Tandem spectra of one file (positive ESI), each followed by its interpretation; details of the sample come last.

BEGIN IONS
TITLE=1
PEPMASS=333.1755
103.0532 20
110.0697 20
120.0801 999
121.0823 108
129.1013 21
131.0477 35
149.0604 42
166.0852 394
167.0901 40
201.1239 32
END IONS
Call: Tentative composition C13H25N4O6+. The call may need more than this one scan. It comes off at 30 s.
Peaks: 166.0852 C9H12NO2+ | 120.0801 C8H10N+

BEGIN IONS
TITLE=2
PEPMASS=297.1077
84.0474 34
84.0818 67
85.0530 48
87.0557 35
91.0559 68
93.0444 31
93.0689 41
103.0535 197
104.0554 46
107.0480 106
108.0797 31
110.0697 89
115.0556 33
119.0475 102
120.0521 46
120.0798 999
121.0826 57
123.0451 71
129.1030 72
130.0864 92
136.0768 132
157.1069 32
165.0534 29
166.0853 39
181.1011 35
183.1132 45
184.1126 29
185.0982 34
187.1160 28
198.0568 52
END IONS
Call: Tentative composition C13H17N2O6+. The call may need more than this one scan. It comes off at 34 s.
Structure candidates for C13H16N2O6 [M+H]+, most likely first: 28% NC(CC(=O)NC(Cc1ccc(O)cc1)C(=O)O)C(=O)O | 9% Aspartyltyrosine, NC(CC(=O)O)C(=O)NC(Cc1ccc(O)cc1)C(=O)O | 63% something else
Peaks: 183.1132 C9H15N2O2+ | 130.0864 C6H12NO2+ | 120.0798 C8H10N+ | 107.0480 C7H7O+ | 103.0535 C8H7+ | 93.0689 C7H9+

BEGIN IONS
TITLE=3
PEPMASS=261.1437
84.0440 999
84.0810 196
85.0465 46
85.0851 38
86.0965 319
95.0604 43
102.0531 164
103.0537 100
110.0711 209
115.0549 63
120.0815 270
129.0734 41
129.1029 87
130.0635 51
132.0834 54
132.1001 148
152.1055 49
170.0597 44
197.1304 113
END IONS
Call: Tentative composition C11H21N2O5+. The call may need more than this one scan. It comes off at 34 s.
Peaks: 129.1029 C6H13N2O+ | 103.0537 C8H7+ | 95.0604 C5H7N2+ | 86.0965 C5H12N+ | 84.0810 C5H10N+ | 84.0440 C4H6NO+

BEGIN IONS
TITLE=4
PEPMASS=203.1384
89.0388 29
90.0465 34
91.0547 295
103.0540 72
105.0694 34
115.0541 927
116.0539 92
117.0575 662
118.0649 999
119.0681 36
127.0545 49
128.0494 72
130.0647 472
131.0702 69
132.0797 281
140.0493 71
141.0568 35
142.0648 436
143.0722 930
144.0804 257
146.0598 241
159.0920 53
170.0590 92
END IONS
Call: Tentatively Ala-Leu, CC(C)CC(NC(=O)C(C)N)C(=O)O or a related isomer (C9H18N2O3, [M+H]+). Some main peaks are unassigned, so the spectrum may be mixed. It comes off at 35 s.

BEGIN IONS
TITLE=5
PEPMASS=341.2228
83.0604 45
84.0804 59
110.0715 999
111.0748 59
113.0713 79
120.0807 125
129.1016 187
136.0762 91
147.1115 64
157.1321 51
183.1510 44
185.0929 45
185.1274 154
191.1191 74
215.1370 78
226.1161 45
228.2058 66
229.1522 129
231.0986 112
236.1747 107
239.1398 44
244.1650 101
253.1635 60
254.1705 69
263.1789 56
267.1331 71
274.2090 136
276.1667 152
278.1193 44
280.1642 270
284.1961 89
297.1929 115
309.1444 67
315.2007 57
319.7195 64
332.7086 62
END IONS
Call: By mass alone: 129.1016 C6H13N2O+, 120.0807 C8H10N+, 84.0804 C5H10N+. No formula scored well. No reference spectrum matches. It comes off at 35 s.

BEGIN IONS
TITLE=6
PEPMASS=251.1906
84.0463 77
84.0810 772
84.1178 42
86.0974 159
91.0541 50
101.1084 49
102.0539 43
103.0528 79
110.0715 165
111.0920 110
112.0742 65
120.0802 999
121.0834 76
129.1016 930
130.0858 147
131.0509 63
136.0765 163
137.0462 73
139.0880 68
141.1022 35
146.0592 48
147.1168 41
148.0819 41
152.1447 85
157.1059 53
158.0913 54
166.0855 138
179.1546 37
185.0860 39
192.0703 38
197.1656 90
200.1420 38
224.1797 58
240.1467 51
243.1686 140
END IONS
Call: No formula scored well. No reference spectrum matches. It comes off at 35 s.

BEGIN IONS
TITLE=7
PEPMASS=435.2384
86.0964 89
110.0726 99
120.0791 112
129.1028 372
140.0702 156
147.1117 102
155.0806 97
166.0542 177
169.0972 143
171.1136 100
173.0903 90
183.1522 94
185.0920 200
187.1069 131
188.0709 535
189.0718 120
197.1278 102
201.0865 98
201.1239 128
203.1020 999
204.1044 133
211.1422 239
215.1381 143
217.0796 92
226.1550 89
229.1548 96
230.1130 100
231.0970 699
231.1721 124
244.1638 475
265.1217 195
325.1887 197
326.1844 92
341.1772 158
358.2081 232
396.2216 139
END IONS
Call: By mass alone: 169.0972 C8H13N2O2+, 140.0702 C7H10NO2+, 86.0964 C5H12N+. No formula scored well. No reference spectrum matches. It comes off at 36 s.

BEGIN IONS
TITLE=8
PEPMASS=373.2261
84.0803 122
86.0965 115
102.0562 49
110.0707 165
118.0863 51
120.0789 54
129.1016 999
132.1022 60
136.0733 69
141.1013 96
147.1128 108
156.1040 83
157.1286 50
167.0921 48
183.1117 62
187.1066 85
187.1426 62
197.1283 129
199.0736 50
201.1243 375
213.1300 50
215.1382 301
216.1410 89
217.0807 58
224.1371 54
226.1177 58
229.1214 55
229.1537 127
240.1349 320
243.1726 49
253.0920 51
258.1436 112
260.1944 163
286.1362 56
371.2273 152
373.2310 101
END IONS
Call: By mass alone: 147.1128 C6H15N2O2+, 129.1016 C6H13N2O+, 118.0863 C5H12NO2+, 110.0707 C5H8N3+, 86.0965 C5H12N+, 84.0803 C5H10N+. Possible markers: 110.0707 (histidine immonium). No formula scored well. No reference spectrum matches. It comes off at 37 s.

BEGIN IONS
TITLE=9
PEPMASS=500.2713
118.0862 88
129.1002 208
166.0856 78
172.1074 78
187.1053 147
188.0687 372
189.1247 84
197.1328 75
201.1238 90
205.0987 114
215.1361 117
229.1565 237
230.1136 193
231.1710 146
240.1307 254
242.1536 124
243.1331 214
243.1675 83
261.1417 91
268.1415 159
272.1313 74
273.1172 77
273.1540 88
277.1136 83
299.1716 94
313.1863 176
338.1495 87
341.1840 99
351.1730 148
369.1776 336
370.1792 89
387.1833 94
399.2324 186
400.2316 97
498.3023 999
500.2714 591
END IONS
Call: By mass alone: 172.1074 C7H14N3O2+, 118.0862 C5H12NO2+. No formula scored well. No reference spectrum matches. It comes off at 38 s.

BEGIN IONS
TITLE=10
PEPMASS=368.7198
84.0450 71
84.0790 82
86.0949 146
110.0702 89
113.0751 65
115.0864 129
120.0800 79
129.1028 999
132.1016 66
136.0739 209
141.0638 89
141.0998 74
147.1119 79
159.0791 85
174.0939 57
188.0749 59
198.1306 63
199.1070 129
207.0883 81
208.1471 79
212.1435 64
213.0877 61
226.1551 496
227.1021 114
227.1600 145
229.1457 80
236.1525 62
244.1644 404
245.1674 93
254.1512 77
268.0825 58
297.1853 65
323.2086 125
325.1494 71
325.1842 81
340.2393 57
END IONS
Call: By mass alone: 147.1119 C6H15N2O2+, 132.1016 C6H14NO2+, 120.0800 C8H10N+, 115.0864 C5H11N2O+. No formula scored well. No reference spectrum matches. It comes off at 156 s.

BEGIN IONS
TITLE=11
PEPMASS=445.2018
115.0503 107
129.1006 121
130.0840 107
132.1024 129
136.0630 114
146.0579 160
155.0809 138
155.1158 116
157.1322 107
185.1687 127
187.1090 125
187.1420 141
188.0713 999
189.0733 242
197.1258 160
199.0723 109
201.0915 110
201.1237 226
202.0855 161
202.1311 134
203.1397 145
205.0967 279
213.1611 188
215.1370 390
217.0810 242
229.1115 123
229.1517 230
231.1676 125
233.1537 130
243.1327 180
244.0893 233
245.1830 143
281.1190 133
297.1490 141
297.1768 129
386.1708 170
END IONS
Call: By mass alone: 155.0809 C7H11N2O2+, 115.0503 C4H7N2O2+. No formula scored well. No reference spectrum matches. It comes off at 159 s.

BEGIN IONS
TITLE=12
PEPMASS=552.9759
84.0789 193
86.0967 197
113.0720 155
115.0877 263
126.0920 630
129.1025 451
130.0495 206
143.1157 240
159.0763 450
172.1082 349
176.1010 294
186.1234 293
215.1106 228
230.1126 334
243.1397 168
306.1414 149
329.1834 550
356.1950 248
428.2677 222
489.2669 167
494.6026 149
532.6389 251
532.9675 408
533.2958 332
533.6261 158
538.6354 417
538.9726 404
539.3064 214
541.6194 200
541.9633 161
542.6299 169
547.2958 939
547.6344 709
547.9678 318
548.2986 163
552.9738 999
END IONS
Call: By mass alone: 159.0763 C6H11N2O3+, 130.0495 C5H8NO3+, 86.0967 C5H12N+. Possible markers: 86.0967 (leucine or isoleucine immonium). No formula scored well. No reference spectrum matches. It comes off at 160 s.

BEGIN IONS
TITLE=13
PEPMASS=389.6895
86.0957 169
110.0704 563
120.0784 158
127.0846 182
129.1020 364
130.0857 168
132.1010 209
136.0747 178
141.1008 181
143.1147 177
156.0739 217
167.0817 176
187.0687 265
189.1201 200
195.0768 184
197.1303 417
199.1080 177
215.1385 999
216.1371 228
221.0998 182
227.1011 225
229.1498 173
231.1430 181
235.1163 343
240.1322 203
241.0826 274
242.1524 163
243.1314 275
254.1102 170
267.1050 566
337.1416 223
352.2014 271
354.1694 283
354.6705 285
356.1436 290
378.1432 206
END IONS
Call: By mass alone: 130.0857 C6H12NO2+, 129.1020 C6H13N2O+, 86.0957 C5H12N+. Possible markers: 86.0957 (leucine or isoleucine immonium). No formula scored well. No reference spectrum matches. It comes off at 163 s.

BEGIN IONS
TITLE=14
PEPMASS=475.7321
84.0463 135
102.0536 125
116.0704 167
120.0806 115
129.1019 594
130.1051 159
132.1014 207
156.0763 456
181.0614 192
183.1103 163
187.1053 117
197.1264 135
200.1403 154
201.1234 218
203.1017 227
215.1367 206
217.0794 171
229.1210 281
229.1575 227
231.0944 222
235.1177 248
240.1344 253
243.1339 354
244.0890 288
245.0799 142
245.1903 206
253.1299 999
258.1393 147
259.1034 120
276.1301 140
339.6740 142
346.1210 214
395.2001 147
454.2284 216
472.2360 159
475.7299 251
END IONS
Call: By mass alone: 156.0763 C6H10N3O2+, 132.1014 C6H14NO2+, 129.1019 C6H13N2O+, 120.0806 C8H10N+, 116.0704 C5H10NO2+. No formula scored well. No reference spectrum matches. It comes off at 163 s.

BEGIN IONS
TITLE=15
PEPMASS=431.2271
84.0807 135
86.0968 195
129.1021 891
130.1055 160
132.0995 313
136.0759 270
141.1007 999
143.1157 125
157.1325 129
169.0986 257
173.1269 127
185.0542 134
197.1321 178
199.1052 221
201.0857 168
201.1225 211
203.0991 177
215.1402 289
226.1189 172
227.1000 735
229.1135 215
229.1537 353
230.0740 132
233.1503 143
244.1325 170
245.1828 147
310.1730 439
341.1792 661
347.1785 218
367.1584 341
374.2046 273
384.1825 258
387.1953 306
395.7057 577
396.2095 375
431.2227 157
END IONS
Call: By mass alone: 129.1021 C6H13N2O+, 84.0807 C5H10N+. No formula scored well. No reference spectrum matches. It comes off at 165 s.

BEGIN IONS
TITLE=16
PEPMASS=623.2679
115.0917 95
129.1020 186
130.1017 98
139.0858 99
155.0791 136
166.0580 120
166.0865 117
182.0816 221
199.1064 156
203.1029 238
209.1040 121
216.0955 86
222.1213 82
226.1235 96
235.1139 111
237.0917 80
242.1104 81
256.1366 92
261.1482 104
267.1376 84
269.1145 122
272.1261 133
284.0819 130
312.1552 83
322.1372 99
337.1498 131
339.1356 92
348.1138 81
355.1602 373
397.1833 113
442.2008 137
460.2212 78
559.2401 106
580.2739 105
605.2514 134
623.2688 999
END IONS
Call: By mass alone: 139.0858 C7H11N2O+, 129.1020 C6H13N2O+. No formula scored well. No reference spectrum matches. It comes off at 165 s.

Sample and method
Source: Homo sapiens
Instrument: maXis
Study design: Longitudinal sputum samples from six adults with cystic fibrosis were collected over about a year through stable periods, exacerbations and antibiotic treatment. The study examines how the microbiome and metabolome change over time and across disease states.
Sample metadata: method: Bruker maXis Impact II, C18 reversed-phase LC-MS/MS; material: sputum; clinical group: cystic fibrosis; extract: ethyl acetate and methanol
Data set: Longitudinal CF Sputum Samples
Accession: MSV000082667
